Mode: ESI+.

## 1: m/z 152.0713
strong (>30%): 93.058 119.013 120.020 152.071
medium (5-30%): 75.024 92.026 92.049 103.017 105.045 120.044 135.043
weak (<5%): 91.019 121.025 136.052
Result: C8H10NO2+; most likely C8H9NO2 as [M+H]+. No structure assigned. Class: Benzene and substituted derivatives. Confidence 0.98. Retention 174 s.
Candidates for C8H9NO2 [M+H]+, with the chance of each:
49% Methyl 3-aminobenzoate, COC(=O)c1cccc(N)c1
25% Methyl 4-aminobenzoate, COC(=O)c1ccc(N)cc1
26% none of these
Fragment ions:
152.071 = C8H10NO2+ precursor
135.043 = C8H7O2+
120.044 = C7H6NO+
120.020 = C7H4O2+•
93.058 = C6H7N+•
92.049 = C6H6N+
92.026 = C6H4O+•

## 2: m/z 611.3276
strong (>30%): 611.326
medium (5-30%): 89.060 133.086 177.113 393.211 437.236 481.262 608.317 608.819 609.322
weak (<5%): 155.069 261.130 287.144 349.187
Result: Low-mass fragments fit 89.060 C4H9O2+. Formula: undetermined. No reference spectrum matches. Retention 230 s.

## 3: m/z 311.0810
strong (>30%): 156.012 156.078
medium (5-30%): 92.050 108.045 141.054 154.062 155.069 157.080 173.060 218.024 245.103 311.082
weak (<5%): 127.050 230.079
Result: Likely Sulfadimethoxine, COc1cc(NS(=O)(=O)c2ccc(N)cc2)nc(OC)n1 (C12H14N4O4S, [M+H]+). Class: Benzene and substituted derivatives. Confidence 0.79. Retention 231 s.
Candidates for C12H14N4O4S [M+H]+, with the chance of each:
79% Sulfadimethoxine, COc1cc(NS(=O)(=O)c2ccc(N)cc2)nc(OC)n1
9% sulphamoprine, COc1cc(OC)nc(NS(=O)(=O)c2ccc(N)cc2)n1
5% Sulfadoxine, COc1ncnc(NS(=O)(=O)c2ccc(N)cc2)c1OC
7% none of these
Fragment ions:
311.082 = C12H15N4O4S+ precursor
245.103 = C12H13N4O2+
218.024 = C6H8N3O4S+ from *S(=O)(=O)Nc1cc(OC)nc(OC)n1
156.012 = C6H6NO2S+ from *S(=O)(=O)c1ccc(N)cc1
155.069 = C8H11O3+
154.062 = C6H8N3O2+ from *Nc1cc(OC)nc(OC)n1
141.054 = C7H9O3+
108.045 = C6H6NO+
92.050 = C6H6N+ from *c1ccc(N)cc1

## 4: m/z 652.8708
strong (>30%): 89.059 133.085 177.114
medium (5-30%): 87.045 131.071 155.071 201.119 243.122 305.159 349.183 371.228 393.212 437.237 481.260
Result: Low-mass fragments fit 155.071 C8H11O3+, 131.071 C6H11O3+, 89.059 C4H9O2+. Formula: undetermined. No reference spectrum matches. Retention 235 s.

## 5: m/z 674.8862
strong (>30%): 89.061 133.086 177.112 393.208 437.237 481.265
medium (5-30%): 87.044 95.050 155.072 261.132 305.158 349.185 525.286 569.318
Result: Low-mass fragments fit 87.044 C4H7O2+. Formula: undetermined. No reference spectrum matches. Retention 235 s.

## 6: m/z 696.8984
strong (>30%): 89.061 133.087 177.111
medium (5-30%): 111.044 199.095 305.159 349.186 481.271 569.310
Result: Low-mass fragments fit 133.087 C6H13O3+, 111.044 C6H7O2+. Formula: undetermined. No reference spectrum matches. Retention 236 s.

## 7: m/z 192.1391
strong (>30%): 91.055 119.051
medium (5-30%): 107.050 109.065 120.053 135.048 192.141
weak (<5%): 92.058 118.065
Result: Ion formula C12H18NO+; adduct and structure open. A better scan would help confirm this. Retention 284 s.

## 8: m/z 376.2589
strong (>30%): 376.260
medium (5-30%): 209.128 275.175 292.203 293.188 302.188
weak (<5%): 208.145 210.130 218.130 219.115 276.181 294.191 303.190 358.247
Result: Likely CC(C)(C)C(=O)Nc1cc(NC(=O)C(C)(C)C)cc(NC(=O)C(C)(C)C)c1 (C21H33N3O3, [M+H]+). Class: Benzene and substituted derivatives. Confidence 0.71. Retention 333 s.
Candidates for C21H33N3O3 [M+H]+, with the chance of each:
71% CC(C)(C)C(=O)Nc1cc(NC(=O)C(C)(C)C)cc(NC(=O)C(C)(C)C)c1
29% none of these
Fragment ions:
376.260 = C21H34N3O3+ precursor
358.247 = C21H32N3O2+
292.203 = C16H26N3O2+ from *Nc1cc(NC(=O)C(C)(C)C)cc(NC(=O)C(C)(C)C)c1
275.175 = C16H23N2O2+ from *c1cc(NC(=O)C(C)(C)C)cc(NC(=O)C(C)(C)C)c1
218.130 = C12H16N3O+
209.128 = C11H17N2O2+
208.145 = C11H18N3O+

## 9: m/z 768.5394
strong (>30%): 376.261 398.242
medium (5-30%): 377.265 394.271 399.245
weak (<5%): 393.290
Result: Tentatively CC(C)(C)C(=O)Nc1cc(NC(=O)C(C)(C)C)cc(NC(=O)C(C)(C)C)c1 (C21H33N3O3, [2M+NH4]+). This ion alone may not settle the call. Confidence 0.51. Retention 338 s.
Fragment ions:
398.242 = C23H32N3O3+
393.290 = C26H37N2O+

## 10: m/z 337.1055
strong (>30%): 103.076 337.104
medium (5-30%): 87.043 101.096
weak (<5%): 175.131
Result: Tentatively Diethylene glycol dibenzoate, O=C(OCCOCCOC(=O)c1ccccc1)c1ccccc1 (C18H18O5, [M+Na]+). Confidence 0.64. Retention 362 s.
Candidates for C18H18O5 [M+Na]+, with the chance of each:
64% Diethylene glycol dibenzoate, O=C(OCCOCCOC(=O)c1ccccc1)c1ccccc1
36% none of these
Fragment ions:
337.104 = C18H18NaO5+ precursor
103.076 = C5H11O2+
101.096 = C6H13O+
87.043 = C4H7O2+

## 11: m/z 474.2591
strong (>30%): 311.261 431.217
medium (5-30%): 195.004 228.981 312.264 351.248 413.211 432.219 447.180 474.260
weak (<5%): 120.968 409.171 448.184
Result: C21H42NNaO7P+; most likely C21H42NO7P as [M+Na]+. No structure assigned. Class: Glycerophospholipids. A better scan would help confirm this. Confidence 0.92. Retention 367 s.
Fragment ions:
474.260 = C21H42NNaO7P+ precursor
431.217 = C19H37NaO7P+
120.968 = C2H2O4P+

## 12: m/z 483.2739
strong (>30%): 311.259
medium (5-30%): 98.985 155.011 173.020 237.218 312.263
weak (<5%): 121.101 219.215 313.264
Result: A weak lead: LPG 16:1, C22H43O9P, [M+H]+. Confidence 0.52. Retention 375 s.
Fragment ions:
311.259 = C19H35O3+
173.020 = C3H10O6P+
155.011 = C3H8O5P+
121.101 = C9H13+

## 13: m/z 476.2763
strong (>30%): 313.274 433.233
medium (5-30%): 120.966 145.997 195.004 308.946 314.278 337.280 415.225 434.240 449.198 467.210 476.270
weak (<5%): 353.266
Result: A weak lead: LPE 16:0, C21H44NO7P, [M+Na]+. Confidence 0.58. Retention 387 s.
Fragment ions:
476.270 = C21H44NNaO7P+ precursor
433.233 = C19H39NaO7P+
353.266 = C19H38NaO4+
313.274 = C19H37O3+
145.997 = C2H6NNaO3P+

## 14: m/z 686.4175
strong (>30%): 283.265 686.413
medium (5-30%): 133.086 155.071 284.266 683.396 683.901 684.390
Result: Low-mass fragments fit 155.071 C8H11O3+, 133.086 C6H13O3+. Formula: undetermined. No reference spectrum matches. Retention 447 s.

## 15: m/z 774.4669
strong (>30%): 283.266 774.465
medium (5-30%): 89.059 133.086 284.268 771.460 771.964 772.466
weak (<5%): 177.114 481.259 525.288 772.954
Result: Low-mass fragments fit 133.086 C6H13O3+, 89.059 C4H9O2+. Formula: undetermined. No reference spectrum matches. Retention 448 s.

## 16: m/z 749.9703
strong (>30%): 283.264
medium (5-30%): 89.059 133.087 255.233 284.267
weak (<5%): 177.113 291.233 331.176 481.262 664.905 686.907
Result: Low-mass fragments fit 133.087 C6H13O3+, 89.059 C4H9O2+. Formula: undetermined. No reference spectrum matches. Retention 453 s.

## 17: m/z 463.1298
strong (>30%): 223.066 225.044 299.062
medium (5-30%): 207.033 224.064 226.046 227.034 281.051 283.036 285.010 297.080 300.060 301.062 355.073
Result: Formula: undetermined. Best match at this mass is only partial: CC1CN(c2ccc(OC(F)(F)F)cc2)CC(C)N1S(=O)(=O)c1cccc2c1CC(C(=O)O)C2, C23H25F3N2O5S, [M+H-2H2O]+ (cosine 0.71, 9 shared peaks). Retention 469 s.

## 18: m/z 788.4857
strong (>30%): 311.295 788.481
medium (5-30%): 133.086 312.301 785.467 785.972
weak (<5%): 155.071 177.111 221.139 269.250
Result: Low-mass fragments fit 155.071 C8H11O3+, 133.086 C6H13O3+. Formula: undetermined. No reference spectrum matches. Retention 479 s.

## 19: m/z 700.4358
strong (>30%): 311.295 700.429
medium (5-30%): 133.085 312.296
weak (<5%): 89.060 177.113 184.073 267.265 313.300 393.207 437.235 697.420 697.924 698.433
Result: Low-mass fragments fit 89.060 C4H9O2+. Formula: undetermined. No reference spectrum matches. Retention 484 s.

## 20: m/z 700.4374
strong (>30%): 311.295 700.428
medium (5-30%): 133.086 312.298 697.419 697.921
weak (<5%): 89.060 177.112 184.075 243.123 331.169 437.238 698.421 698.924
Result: Low-mass fragments fit 133.086 C6H13O3+, 89.060 C4H9O2+. Formula: undetermined. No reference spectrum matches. Retention 488 s.

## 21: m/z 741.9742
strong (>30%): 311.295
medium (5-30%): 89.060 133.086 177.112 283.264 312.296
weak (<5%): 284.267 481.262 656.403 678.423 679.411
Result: Low-mass fragments fit 133.086 C6H13O3+, 89.060 C4H9O2+. Formula: undetermined. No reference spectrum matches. Retention 494 s.

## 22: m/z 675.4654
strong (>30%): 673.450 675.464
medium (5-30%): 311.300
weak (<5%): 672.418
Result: Ion formula C34H68NaO11+; adduct and structure open. This ion alone may not settle the call. Retention 503 s.

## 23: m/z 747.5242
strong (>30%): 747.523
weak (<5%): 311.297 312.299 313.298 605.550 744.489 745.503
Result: Ion formula probably C38H76NaO12+. Retention 536 s.

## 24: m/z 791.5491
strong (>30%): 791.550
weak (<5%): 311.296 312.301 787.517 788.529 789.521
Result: Ion formula C40H80NaO13+; adduct and structure open. This ion alone may not settle the call. Retention 536 s.

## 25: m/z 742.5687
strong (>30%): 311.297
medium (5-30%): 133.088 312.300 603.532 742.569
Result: Ion formula probably C38H80NO12+. This ion alone may not settle the call. Retention 538 s.

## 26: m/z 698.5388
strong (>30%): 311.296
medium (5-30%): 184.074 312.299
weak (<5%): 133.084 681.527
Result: Likely CCCCCCCCCCCCCCCCCC(=O)OCCOCCOCCOCCOCCOCCOCCOCCOCCO or a close isomer (C36H72O11, [M+NH4]+). Class: Fatty Acyls. Confidence 0.71. Retention 539 s.
Candidates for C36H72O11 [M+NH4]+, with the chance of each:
71% CCCCCCCCCCCCCCCCCC(=O)OCCOCCOCCOCCOCCOCCOCCOCCOCCO
29% none of these
Fragment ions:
311.296 = C20H39O2+
184.074 = C9H12O4+•

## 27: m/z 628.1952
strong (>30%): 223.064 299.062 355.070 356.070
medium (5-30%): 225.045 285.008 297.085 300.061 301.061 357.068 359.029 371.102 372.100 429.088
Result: Reads as siloxane background ion. Confidence 0.95. Retention 544 s.

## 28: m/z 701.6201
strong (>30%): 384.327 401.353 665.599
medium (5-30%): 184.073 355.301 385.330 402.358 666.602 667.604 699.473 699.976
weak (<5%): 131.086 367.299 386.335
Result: Ion formula probably C44H81N2O4+. Class: Fatty Acyls. Confidence 0.67. Retention 545 s.
Candidates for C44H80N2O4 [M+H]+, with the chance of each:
28% CCCCCCC(O)CCCCCCCCCCC(=O)NCc1cccc(CNC(=O)CCCCCCCCCCC(O)CCCCCC)c1
17% CCCCCCC(O)CCCCCCCCCCC(=O)NCc1ccc(CNC(=O)CCCCCCCCCCC(O)CCCCCC)cc1
3% CCCCCCCC(O)CCCCCCCCCC(=O)NCc1cccc(CNC(=O)CCCCCCCCCC(O)CCCCCCC)c1
52% none of these
Fragment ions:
666.602 = C44H78N2O2+•
665.599 = C44H77N2O2+
401.353 = C26H45N2O+
384.327 = C26H42NO+
355.301 = C25H39O+
184.073 = C9H12O4+•

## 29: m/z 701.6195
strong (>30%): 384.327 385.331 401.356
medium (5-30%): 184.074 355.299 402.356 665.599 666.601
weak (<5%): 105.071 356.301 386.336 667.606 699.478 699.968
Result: Ion formula probably C44H81N2O4+. Class: Fatty Acyls. Confidence 0.67. Retention 547 s.
Candidates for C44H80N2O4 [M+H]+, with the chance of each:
28% CCCCCCC(O)CCCCCCCCCCC(=O)NCc1cccc(CNC(=O)CCCCCCCCCCC(O)CCCCCC)c1
17% CCCCCCC(O)CCCCCCCCCCC(=O)NCc1ccc(CNC(=O)CCCCCCCCCCC(O)CCCCCC)cc1
3% CCCCCCCC(O)CCCCCCCCCC(=O)NCc1cccc(CNC(=O)CCCCCCCCCC(O)CCCCCCC)c1
52% none of these
Fragment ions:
665.599 = C44H77N2O2+
384.327 = C26H42NO+
355.299 = C25H39O+

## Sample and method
Source: Leptospira
Acquired on: maXis
Sample: method: C18 LC-MS/MS positive mode, maXis; strain: Paris; medium: minimal medium
Study: Leptospira-media-test
